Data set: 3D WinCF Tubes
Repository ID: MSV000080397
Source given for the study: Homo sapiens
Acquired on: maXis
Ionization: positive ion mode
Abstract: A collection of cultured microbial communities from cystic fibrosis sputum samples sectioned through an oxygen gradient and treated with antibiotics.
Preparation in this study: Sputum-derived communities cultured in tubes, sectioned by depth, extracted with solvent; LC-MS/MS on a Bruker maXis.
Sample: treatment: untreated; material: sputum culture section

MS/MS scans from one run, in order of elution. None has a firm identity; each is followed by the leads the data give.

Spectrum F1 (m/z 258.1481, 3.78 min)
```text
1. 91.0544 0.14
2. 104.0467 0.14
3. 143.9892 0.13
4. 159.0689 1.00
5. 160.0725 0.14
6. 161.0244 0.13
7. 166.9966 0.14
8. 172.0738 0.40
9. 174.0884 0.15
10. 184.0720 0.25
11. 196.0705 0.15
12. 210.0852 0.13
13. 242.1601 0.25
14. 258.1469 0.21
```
Likely formula C16H19NO2 ([M+H]+, ion C16H20NO2+). Much of the strong signal is not assigned to this ion.

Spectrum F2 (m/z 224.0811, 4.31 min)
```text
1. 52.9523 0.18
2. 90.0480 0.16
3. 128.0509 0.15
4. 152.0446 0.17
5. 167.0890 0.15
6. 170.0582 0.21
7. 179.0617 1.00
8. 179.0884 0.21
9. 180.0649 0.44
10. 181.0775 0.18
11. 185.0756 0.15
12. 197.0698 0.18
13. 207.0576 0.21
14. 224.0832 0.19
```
Likely formula C13H9N3O ([M+H]+, ion C13H10N3O+).

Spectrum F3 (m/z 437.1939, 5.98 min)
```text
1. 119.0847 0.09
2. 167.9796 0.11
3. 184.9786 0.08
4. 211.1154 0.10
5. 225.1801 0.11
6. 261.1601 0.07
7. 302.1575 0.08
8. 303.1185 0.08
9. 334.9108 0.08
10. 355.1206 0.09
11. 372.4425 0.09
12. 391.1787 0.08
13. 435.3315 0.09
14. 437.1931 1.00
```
Best ion formula, uncertain: C24H30NaO6+. This scan alone may not settle the call.

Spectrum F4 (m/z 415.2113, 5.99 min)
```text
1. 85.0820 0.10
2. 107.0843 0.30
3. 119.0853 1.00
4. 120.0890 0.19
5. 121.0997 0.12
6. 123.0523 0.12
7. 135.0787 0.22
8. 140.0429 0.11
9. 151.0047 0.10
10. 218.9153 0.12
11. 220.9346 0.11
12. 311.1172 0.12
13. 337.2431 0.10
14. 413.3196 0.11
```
Composition C24H31O6+; not identified further. This scan alone may not settle the call.
Assigned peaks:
  107.0843 = C8H11+
  119.0853 = C9H11+
  121.0997 = C9H13+
  135.0787 = C9H11O+

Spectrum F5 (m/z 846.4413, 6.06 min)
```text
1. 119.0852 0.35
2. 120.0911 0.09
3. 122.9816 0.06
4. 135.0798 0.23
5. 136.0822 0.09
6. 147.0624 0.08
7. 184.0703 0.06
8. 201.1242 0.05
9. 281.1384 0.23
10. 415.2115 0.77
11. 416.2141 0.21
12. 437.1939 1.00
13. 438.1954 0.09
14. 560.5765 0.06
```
Best ion formula, uncertain: C48H64NO12+. Another ion of the same compound would help confirm this.
Assigned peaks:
  119.0852 = C9H11+
  135.0798 = C9H11O+
  281.1384 = C15H21O5+
  415.2115 = C24H31O6+
  437.1939 = C26H29O6+

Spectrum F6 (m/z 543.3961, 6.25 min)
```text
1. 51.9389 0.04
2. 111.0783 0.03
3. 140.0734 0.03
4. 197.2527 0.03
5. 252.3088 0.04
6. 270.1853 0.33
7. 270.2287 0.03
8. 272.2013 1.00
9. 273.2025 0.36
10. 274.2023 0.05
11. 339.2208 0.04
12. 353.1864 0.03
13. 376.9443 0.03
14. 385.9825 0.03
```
Best ion formula, uncertain: C36H51N2O2+.
Assigned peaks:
  270.1853 = C18H24NO+
  272.2013 = C18H26NO+

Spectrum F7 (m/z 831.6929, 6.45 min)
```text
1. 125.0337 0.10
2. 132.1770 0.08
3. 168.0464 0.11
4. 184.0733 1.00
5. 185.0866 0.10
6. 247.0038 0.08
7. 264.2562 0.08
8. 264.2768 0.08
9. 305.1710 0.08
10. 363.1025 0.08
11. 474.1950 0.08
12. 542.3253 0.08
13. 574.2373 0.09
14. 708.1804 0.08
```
Tentatively the lipid SM 42:0;O4 (C47H97N2O8P, [M+H-H2O]+).
Assigned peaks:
  125.0337 = C5H5N2O2+

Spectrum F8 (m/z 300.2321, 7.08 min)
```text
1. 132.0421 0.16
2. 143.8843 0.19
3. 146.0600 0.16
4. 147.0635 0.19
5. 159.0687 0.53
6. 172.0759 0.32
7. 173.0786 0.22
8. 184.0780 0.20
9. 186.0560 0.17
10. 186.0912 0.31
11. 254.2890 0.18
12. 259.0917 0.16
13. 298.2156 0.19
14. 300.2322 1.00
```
Best ion formula, uncertain: C20H30NO+. Much of the strong signal is not assigned to this ion.

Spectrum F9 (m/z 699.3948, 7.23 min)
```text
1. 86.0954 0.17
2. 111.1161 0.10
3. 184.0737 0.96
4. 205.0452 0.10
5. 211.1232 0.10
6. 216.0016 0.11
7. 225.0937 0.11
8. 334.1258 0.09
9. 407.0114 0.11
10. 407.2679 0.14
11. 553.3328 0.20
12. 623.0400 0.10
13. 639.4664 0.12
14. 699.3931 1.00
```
Mass differences fit C6H10O4 to 553.3328. Fragments with one fitting formula: 111.1161 C8H15+, 86.0954 C5H12N+. No formula scored well. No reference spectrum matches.

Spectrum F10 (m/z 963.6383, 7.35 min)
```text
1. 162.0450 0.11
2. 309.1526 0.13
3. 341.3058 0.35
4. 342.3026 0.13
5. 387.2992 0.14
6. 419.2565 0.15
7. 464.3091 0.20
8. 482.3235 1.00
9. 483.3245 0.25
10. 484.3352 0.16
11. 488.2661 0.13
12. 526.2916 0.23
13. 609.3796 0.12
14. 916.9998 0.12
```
Best ion formula, uncertain: C46H97N2O14P2+. This scan alone may not settle the call.

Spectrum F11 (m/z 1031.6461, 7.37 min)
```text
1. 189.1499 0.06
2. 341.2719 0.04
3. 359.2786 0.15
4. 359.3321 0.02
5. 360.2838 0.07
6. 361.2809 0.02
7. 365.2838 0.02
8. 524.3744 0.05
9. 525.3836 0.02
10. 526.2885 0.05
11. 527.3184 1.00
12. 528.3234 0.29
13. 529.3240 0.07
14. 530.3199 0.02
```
Best ion formula, uncertain: C52H96NaO18+. Much of the strong signal is not assigned to this ion.

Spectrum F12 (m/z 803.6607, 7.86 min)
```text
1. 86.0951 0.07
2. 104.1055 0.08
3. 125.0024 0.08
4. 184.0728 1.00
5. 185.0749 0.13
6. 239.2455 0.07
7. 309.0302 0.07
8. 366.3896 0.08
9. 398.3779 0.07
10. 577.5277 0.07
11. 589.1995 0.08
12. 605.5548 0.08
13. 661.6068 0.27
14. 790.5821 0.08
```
Best ion formula, uncertain: C45H92N2O7P+.
Assigned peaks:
  86.0951 = C5H12N+
  104.1055 = C5H14NO+
  239.2455 = C15H31N2+
  398.3779 = C28H48N+
  605.5548 = C38H73N2O3+ (C7H19O4P lost)

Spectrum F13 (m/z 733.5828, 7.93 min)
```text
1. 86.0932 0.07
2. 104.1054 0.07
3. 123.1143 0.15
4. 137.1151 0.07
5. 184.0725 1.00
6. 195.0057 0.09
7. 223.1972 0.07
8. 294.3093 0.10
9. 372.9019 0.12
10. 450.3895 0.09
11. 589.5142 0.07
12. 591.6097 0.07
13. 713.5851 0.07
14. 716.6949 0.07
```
Likely the lipid PC O-32:2 (C40H78NO7P, [M+NH4]+).
Assigned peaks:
  104.1054 = C5H14NO+
  450.3895 = C28H52NO3+

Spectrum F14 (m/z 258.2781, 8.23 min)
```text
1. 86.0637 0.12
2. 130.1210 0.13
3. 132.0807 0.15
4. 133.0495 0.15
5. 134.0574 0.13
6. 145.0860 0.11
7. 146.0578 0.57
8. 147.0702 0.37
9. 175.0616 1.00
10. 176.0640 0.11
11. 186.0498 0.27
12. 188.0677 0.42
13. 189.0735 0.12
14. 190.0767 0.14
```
No formula scored well. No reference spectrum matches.

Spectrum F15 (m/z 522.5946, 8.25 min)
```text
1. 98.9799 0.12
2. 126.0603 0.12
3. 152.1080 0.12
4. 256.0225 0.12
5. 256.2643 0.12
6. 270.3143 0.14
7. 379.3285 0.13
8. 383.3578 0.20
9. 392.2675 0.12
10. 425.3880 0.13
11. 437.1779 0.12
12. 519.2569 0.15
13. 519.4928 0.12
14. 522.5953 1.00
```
Best ion formula, uncertain: C36H76N+. This scan alone may not settle the call. Much of the strong signal is not assigned to this ion.
